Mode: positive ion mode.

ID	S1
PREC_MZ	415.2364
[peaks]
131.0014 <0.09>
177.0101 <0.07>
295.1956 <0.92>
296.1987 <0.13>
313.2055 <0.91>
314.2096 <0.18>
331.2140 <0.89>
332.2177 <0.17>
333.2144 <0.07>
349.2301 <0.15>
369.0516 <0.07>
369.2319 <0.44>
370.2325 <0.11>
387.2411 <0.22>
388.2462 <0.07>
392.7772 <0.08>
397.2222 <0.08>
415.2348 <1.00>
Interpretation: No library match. Tentative formulas, best first: C19H35N4O4S+ (score 0.19, explains 82%). Mass differences fit CO to 387.2411, CH2O2 to 369.2319. Retention 540 s.

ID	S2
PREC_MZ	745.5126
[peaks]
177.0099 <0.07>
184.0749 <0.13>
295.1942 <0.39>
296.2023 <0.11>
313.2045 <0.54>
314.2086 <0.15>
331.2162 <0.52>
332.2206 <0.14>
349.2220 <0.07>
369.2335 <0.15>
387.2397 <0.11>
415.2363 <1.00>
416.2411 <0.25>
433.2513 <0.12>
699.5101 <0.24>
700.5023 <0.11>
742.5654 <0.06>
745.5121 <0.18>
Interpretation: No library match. Tentative formulas, best first: C46H69N2O6+ (score 0.09, explains 94%). Mass differences fit CH2O2 to 699.5101. Retention 541 s.

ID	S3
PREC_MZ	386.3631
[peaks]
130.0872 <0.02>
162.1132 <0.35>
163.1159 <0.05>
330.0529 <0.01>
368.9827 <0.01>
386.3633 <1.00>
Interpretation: Best ion formula, uncertain: C23H48NO3+. Estimated probability 0.77. Retention 541 s.

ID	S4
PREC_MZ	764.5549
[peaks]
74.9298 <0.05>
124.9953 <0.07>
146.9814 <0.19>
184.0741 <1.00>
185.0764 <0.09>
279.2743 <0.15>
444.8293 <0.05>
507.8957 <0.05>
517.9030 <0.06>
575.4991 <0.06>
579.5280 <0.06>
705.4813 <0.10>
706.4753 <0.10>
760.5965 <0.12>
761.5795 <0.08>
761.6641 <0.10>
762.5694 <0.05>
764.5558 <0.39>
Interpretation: Fragments: 706.4753 C40H69NO7P+, 705.4813 C41H70O7P+. Likely formula C44H78NO7P ([M+H]+, ion C44H79NO7P+). Estimated probability 0.76. Retention 592 s.

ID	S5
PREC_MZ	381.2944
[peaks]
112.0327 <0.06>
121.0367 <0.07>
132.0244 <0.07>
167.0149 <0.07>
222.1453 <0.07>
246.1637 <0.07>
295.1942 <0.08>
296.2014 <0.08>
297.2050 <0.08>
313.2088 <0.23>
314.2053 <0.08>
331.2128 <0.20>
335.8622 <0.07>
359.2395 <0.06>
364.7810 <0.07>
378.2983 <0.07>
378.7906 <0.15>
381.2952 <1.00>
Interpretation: Best ion formula, uncertain: C21H42NaO4+. Another ion of the same compound would help confirm this. Retention 596 s.

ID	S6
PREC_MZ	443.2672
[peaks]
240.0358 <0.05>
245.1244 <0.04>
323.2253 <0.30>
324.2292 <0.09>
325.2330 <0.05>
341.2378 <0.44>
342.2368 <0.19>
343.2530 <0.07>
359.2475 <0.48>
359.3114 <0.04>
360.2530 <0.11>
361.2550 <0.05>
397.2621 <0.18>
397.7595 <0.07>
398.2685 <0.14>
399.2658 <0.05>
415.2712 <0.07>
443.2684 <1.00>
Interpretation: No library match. Tentative formulas, best first: C22H40N2O5P+ (score 0.09, explains 92%). Mass differences fit CO to 415.2712, CH2O2 to 397.2621. Retention 597 s.

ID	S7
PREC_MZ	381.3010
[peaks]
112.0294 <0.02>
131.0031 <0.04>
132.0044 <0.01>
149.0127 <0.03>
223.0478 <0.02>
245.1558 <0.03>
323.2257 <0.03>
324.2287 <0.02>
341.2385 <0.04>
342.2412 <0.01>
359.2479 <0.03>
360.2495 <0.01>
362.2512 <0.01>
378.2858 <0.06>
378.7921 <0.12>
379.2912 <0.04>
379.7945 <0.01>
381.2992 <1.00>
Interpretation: The ion is C21H42NaO4+. Another ion of the same compound would help confirm this. Retention 607 s.

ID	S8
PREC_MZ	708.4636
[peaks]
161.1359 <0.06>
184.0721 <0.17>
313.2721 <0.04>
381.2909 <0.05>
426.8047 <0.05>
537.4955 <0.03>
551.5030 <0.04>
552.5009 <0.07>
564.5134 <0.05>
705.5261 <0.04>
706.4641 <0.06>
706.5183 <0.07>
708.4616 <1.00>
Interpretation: Best ion formula, uncertain: C39H67NO8P+. A better scan would help confirm this. Retention 621 s.

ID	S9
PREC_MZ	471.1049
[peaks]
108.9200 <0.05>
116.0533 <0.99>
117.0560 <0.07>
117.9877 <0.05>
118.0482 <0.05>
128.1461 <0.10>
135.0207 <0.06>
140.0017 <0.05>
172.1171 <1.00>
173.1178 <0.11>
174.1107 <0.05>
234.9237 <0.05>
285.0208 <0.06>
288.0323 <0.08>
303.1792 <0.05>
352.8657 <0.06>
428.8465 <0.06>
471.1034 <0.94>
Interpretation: Likely aluminium adduct ion: AlC17H25O12Na+. Estimated probability 0.61. Retention 630 s.

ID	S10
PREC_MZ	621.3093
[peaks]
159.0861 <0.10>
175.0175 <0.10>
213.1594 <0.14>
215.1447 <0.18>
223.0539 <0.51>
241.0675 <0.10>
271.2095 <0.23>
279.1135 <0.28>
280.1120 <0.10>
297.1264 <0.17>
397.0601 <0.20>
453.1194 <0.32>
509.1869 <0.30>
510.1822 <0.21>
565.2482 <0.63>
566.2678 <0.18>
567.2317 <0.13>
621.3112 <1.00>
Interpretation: Likely formula C33H50O7P2 ([M+H]+, ion C33H51O7P2+). A better scan would help confirm this. Estimated probability 0.92. Retention 661 s.
Chance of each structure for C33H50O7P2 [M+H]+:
- CC(C)(C)c1ccc(OP2OCC3(CO2)COP(=O)(Oc2ccc(C(C)(C)C)cc2C(C)(C)C)OC3)c(C(C)(C)C)c1: 0.40
- not listed: 0.60

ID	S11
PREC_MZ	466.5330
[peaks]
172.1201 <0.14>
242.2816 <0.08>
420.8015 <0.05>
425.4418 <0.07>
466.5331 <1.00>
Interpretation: Best ion formula, uncertain: C32H68N+. A better scan would help confirm this. Retention 669 s.

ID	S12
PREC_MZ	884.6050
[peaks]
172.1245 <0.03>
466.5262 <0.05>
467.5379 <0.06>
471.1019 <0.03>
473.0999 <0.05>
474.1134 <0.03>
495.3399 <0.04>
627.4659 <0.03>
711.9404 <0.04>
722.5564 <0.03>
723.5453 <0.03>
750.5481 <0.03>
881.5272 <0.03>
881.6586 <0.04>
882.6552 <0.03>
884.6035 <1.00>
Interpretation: Best ion formula, uncertain: C46H87NNaO13+. A better scan would help confirm this. Retention 687 s.

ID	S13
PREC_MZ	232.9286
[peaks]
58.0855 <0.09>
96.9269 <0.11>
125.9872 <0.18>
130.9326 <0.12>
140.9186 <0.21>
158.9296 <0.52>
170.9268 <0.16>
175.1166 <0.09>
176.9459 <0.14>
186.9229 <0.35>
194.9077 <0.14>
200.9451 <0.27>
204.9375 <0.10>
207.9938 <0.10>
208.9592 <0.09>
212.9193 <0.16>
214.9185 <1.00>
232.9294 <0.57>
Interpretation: Likely inorganic or metal-containing ion. A better scan would help confirm this. Estimated probability 0.78. Retention 763 s.

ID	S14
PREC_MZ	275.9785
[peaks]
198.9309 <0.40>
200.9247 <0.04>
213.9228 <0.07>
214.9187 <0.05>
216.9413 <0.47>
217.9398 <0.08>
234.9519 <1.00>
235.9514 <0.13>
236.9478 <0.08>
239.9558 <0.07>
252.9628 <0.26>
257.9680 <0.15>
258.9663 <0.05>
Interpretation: Likely inorganic or metal-containing ion. Estimated probability 0.80. Retention 779 s.

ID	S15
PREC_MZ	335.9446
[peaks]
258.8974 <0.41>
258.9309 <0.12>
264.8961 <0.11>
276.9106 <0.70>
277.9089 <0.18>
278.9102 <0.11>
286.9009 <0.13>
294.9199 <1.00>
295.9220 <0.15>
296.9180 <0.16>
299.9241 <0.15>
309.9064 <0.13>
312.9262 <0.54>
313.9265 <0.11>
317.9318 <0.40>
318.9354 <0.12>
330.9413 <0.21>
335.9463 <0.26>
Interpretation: Likely inorganic or metal-containing ion. Estimated probability 0.80. Retention 785 s.

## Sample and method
MS platform: maXis
Study design: Subgingival and supragingival biofilms from adults with chronic periodontitis were sampled before and after a sodium hypochlorite or water rinse. Metabolite profiles were measured by LC-MS/MS and related to pocket depth and treatment over three visits.
Time: baseline (visit 1)
Clinical group: chronic periodontitis
Method: C18 reversed-phase UPLC, maXis Q-TOF, positive ESI
Title: Periodontitis
MassIVE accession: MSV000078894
